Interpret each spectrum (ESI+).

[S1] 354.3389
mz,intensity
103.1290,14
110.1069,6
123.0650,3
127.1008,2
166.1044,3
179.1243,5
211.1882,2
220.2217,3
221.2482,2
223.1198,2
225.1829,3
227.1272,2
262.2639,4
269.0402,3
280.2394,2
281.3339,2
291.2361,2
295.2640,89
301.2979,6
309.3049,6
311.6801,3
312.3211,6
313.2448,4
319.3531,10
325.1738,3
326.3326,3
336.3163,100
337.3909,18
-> Ion formula probably C22H44NO2+. Some main peaks are unassigned, so the spectrum may be mixed. tR 9.0 min.

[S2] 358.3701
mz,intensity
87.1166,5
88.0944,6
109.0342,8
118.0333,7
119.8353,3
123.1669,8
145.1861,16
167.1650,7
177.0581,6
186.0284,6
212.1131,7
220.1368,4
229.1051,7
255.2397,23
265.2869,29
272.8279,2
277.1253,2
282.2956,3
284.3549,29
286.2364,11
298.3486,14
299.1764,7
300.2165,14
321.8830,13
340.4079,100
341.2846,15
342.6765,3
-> Mass differences fit C2H4O2 to 298.3486. Fragment formulas: 298.3486 C20H44N+, 87.1166 C6H15+. Ion formula probably C22H48NO2+. tR 9.1 min.

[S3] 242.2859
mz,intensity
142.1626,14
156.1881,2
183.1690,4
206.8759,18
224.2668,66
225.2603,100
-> Mass differences fit NH3 to 225.2603. Ion formula probably C16H36N+. This scan alone may not settle the call. tR 9.1 min.

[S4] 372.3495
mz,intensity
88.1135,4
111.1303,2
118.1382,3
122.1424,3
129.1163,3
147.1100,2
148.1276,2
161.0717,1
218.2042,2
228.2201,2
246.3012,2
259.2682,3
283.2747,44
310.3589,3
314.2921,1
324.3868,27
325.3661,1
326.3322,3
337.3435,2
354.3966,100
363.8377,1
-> Ion formula C22H46NO3+; adduct and structure open. This scan alone may not settle the call. Some main peaks are unassigned, so the spectrum may be mixed. tR 9.1 min.

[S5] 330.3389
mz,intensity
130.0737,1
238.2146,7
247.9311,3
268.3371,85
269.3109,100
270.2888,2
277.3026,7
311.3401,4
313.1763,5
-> Ion formula probably C20H44NO2+. This scan alone may not settle the call. Some main peaks are unassigned, so the spectrum may be mixed. tR 9.2 min.

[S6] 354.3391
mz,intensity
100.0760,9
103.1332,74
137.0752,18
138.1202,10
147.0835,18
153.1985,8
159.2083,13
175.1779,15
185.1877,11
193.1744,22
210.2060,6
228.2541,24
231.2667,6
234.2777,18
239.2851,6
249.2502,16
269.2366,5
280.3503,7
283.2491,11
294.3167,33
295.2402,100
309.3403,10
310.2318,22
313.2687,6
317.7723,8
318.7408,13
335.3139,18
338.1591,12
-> Ion formula probably C22H44NO2+. This scan alone may not settle the call. Some main peaks are unassigned, so the spectrum may be mixed. tR 9.2 min.

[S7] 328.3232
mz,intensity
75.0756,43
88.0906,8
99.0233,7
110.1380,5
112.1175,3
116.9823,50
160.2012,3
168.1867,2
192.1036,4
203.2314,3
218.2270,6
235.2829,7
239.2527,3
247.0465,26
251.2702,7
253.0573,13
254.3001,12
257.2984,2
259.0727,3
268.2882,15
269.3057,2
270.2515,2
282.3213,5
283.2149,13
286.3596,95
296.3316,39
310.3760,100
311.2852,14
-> Ion formula probably C20H42NO2+. Some main peaks are unassigned, so the spectrum may be mixed. tR 9.2 min.

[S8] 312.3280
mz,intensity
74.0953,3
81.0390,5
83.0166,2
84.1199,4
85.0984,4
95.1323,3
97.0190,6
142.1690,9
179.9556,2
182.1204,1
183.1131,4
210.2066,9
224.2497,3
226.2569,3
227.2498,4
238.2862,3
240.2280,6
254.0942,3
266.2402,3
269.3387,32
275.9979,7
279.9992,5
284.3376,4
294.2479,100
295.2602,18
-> Ion formula C20H42NO+; adduct and structure open. Another ion of the same compound would help confirm this. Some main peaks are unassigned, so the spectrum may be mixed. tR 9.2 min.

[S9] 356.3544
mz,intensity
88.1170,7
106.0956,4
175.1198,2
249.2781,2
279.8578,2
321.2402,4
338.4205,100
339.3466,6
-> Ion formula probably C22H46NO2+. Some main peaks are unassigned, so the spectrum may be mixed. tR 9.3 min.

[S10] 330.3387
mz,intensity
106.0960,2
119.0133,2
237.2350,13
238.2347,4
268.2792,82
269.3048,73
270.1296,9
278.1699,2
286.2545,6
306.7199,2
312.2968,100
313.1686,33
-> Ion formula C20H44NO2+; adduct and structure open. This scan alone may not settle the call. Some main peaks are unassigned, so the spectrum may be mixed. tR 9.3 min.

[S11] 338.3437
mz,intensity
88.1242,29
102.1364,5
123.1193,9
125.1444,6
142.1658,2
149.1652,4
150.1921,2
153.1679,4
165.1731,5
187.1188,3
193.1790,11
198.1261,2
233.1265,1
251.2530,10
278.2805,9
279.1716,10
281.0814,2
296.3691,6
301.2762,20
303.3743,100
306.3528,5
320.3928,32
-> Ion formula probably C22H44NO+. This scan alone may not settle the call. Some main peaks are unassigned, so the spectrum may be mixed. tR 9.4 min.

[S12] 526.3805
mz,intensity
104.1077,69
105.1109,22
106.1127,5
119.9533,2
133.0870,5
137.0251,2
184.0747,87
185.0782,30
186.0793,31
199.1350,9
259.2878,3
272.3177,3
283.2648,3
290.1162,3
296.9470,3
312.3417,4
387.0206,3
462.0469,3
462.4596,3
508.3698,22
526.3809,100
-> Mass differences fit H2O to 508.3698. Ion formula C26H55NO7P+; adduct and structure open. Class: Glycerophospholipids. What was isolated is the M+2 isotope of that ion. tR 9.4 min.

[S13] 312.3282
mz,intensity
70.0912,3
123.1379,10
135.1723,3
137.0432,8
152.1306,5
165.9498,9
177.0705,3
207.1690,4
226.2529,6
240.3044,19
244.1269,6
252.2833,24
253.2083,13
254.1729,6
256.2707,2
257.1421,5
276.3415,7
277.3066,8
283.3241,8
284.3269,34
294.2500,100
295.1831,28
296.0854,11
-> Ion formula probably C20H42NO+. This scan alone may not settle the call. Some main peaks are unassigned, so the spectrum may be mixed. tR 9.4 min.

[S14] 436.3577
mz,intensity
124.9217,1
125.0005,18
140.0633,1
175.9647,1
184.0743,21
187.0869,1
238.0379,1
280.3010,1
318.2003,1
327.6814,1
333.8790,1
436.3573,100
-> Assigned ions: 184.0743 C5H15NO4P+, 125.0005 C2H6O4P+. Ion formula probably C23H51NO4P+. tR 9.5 min.
Ranked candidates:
- 2-[hydroxy(octadecoxy)phosphoryl]oxyethyl-trimethylazanium, CCCCCCCCCCCCCCCCCCOP(=O)([O-])OCC[N+](C)(C)C as [M+H]+ 20%
- CCCCCCCCCCCCCCCCC(C)OP(=O)(O)OCC[N+](C)(C)C as [M]+ 7%
- CCCCCCCCCCCCCCC(CCC)OP(=O)(O)OCC[N+](C)(C)C as [M]+ 6%
- CCCCCCCCCCCOP(=O)([O-])OCC[N+](C)(C)CCCCCCCC as [M+H]+ 5%
- none of these 62%

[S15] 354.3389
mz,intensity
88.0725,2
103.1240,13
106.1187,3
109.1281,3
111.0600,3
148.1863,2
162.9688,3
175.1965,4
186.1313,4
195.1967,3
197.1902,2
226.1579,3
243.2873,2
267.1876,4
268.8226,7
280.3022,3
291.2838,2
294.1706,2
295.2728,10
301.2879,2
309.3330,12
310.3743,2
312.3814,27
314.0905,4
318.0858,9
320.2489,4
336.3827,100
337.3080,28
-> Ion formula probably C22H44NO2+. Some main peaks are unassigned, so the spectrum may be mixed. tR 9.5 min.

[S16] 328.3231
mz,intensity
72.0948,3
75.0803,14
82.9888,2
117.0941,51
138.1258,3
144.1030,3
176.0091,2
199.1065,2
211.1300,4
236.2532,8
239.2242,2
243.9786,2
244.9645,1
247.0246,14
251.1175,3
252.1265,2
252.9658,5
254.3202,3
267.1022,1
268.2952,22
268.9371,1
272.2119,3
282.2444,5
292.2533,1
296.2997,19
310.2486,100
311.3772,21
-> Ion formula probably C20H42NO2+. Some main peaks are unassigned, so the spectrum may be mixed. tR 9.5 min.

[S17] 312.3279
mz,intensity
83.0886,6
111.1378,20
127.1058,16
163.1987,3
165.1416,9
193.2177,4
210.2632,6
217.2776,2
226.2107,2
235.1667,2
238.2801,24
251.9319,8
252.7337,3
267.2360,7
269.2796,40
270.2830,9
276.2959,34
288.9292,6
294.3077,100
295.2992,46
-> Ion formula probably C20H42NO+. This scan alone may not settle the call. Some main peaks are unassigned, so the spectrum may be mixed. tR 9.6 min.

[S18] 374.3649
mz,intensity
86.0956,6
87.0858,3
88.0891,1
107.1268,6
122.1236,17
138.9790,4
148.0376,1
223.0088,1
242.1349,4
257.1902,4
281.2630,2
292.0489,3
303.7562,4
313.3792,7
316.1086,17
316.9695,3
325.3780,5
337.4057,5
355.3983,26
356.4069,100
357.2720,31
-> Ion formula probably C22H48NO3+. Another ion of the same compound would help confirm this. Some main peaks are unassigned, so the spectrum may be mixed. tR 9.6 min.

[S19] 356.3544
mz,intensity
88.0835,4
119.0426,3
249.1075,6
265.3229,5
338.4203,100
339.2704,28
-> Ion formula C22H46NO2+; adduct and structure open. Some main peaks are unassigned, so the spectrum may be mixed. tR 9.7 min.

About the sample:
Organism or sample type: Homo sapiens
Acquired on: LTQ Orbitrap Velos
Time: 48 h
Treatment: viral protein E plasmid
Strain: HEK293T
Material: cells
Data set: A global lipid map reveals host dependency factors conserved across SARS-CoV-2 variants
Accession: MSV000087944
